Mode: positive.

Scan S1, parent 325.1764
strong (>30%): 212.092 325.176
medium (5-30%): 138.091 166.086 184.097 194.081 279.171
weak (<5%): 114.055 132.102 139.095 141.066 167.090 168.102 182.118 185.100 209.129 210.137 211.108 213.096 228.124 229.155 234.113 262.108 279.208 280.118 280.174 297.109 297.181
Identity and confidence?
Neutral losses: CH2O2 to 279.171. Best ion formula, uncertain: C16H25N2O5+. Confidence 0.76. It comes off at 3.1 min.

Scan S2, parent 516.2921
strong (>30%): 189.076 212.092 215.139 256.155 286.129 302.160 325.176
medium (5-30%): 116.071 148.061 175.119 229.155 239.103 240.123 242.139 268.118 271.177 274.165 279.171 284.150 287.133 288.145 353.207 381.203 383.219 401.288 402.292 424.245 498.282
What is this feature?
Neutral losses: H2O to 498.282. Ion C24H42N3O9+, likely [M+H]+ of C24H41N3O9; structure open. This scan alone may not settle the call. Confidence 0.72. It comes off at 3.3 min.

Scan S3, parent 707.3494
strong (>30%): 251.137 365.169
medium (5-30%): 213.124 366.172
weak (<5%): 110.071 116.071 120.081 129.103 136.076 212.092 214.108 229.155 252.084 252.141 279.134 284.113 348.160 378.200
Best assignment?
Best ion formula, uncertain: C32H52N4NaO12+. Confidence 0.87. It comes off at 3.3 min.

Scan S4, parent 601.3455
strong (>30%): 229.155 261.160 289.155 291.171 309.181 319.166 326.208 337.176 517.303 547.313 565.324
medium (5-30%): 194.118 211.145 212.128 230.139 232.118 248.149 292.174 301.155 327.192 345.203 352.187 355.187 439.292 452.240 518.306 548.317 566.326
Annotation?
Neutral losses: 2 H2O to 565.324, 3 H2O to 547.313. Assigned ions: 565.324 C28H45N4O8+, 547.313 C28H43N4O7+, 326.208 C16H28N3O4+, 309.181 C16H25N2O4+, 291.171 C16H23N2O3+, 261.160 C15H21N2O2+. Ion C28H49N4O10+, likely [M+H]+ of C28H48N4O10; structure open. Confidence 0.72. It comes off at 3.2 min.

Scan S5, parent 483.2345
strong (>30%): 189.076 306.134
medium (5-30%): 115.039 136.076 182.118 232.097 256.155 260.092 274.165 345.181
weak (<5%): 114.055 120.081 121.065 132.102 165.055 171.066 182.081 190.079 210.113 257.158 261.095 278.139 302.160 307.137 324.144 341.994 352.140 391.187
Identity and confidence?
Ion C23H35N2O9+, likely [M+H]+ of C23H34N2O9; structure open. Confidence 0.85. It comes off at 3.2 min.

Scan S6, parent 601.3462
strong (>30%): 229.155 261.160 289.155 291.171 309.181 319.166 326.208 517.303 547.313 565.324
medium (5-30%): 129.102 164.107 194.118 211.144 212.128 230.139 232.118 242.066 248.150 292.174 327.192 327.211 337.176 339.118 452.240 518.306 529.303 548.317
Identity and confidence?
Neutral losses: 2 H2O to 565.324, 3 H2O to 547.313. Peaks explained: 547.313 C28H43N4O7+, 326.208 C16H28N3O4+, 309.181 C16H25N2O4+, 291.171 C16H23N2O3+, 261.160 C15H21N2O2+, 229.155 C11H21N2O3+. Ion C28H49N4O10+, likely [M+H]+ of C28H48N4O10; structure open. Confidence 0.72. It comes off at 3.3 min.

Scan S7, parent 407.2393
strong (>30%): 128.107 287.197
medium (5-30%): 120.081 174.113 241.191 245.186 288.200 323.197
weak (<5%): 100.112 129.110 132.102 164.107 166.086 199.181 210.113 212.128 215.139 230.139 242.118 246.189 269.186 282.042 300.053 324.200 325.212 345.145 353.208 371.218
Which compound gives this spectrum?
Neutral losses: C6H10O5 to 245.186. Fragments: 323.197 C17H27N2O4+, 287.197 C14H27N2O4+, 128.107 C7H14NO+. Ion C18H35N2O8+, likely [M+H]+ of C18H34N2O8; structure open. Confidence 0.88. It comes off at 3.2 min.

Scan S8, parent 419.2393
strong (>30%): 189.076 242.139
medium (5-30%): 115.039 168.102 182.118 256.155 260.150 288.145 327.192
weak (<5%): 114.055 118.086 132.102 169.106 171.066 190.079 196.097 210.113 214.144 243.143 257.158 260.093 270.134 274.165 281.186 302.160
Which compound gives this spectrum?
Best ion formula, uncertain: C19H35N2O8+. Confidence 0.65. It comes off at 3.3 min.

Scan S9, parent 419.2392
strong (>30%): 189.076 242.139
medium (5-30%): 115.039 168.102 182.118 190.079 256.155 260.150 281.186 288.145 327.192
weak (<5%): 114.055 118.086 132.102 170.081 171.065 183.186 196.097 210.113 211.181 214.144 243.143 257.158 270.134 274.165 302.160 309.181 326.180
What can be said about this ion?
Peaks explained: 242.139 C12H20NO4+, 189.076 C8H13O5+. Best ion formula, uncertain: C19H35N2O8+. Confidence 0.65. It comes off at 3.2 min.

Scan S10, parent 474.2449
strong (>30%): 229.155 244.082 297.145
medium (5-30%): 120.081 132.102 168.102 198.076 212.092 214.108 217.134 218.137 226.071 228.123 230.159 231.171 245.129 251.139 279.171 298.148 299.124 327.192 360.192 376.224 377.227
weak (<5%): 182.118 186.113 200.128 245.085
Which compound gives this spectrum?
Best ion formula, uncertain: C21H36N3O9+. Confidence 0.64. It comes off at 3.2 min.

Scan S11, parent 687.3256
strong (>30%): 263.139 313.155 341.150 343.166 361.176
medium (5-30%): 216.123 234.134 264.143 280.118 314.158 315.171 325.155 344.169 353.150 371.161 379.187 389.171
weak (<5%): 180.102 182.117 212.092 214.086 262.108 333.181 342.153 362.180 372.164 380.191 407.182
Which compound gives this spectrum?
Fragments: 343.166 C19H23N2O4+, 313.155 C18H21N2O3+, 263.139 C14H19N2O3+. Ion C34H47N4O11+, likely [M+H]+ of C34H46N4O11; structure open. Likely class: Carboxylic acids and derivatives. Confidence 0.87. It comes off at 3.1 min.

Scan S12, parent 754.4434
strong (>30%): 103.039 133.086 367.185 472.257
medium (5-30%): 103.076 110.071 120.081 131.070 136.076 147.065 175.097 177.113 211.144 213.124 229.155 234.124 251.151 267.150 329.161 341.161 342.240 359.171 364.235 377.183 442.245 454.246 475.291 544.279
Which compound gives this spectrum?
Best ion formula, uncertain: C32H68NO18+. This scan alone may not settle the call. Confidence 0.86. It comes off at 3.3 min.

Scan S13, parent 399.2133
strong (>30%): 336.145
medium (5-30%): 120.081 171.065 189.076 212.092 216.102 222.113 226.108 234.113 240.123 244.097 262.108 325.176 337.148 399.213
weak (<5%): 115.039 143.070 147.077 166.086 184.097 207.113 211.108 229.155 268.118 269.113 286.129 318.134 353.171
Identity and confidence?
Best ion formula, uncertain: C19H31N2O7+. Confidence 0.55. It comes off at 3.2 min.

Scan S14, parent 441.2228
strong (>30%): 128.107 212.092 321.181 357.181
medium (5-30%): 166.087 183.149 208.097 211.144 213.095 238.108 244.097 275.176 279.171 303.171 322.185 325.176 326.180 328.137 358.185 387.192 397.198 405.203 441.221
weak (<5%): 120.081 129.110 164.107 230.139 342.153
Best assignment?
Neutral losses: C6H10O5 to 279.171. Ion C21H33N2O8+, likely [M+H]+ of C21H32N2O8; structure open. This scan alone may not settle the call. Confidence 0.80. It comes off at 3.3 min.

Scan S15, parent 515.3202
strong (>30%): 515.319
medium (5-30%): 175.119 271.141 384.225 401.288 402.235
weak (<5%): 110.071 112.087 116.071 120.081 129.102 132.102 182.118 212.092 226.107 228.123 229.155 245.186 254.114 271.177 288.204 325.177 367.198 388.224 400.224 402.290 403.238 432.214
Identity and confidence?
Ion C23H43N6O7+, likely [M+H]+ of C23H42N6O7; structure open. This scan alone may not settle the call. Confidence 0.74. It comes off at 3.1 min.

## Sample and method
Organism: Viridibacillus sp. OK051
Instrument: Q Exactive
Study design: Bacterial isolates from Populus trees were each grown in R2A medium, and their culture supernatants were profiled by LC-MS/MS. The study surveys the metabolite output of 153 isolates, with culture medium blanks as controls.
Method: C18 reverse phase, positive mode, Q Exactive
Extract: methanol-water (1:1)
Medium: R2A
Strain: Viridibacillus sp. OK051
Material: culture supernatant
Study: Populus trees 153 microbial isolates
Accession: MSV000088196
